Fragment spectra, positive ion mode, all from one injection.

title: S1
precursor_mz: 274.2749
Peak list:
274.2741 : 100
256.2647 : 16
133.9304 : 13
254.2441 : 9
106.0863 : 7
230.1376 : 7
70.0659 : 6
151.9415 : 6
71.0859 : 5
The ion is C16H36NO2+. This scan alone may not settle the call. tR 11.8 min.

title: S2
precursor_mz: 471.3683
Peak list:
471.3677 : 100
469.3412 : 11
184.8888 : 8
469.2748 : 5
Tentative composition C27H51O6+. tR 8.7 min.

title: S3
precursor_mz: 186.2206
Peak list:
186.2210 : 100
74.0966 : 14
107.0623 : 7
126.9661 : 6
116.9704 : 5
The ion is C12H28N+. tR 12.2 min.

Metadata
Source given for the study: Marine Sediment
Mass spectrometer: impact
Material: marine reef sediment
Method: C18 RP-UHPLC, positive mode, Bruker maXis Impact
Extract: 50% methanol
Study: SEED Sediment Samples Dec 2018
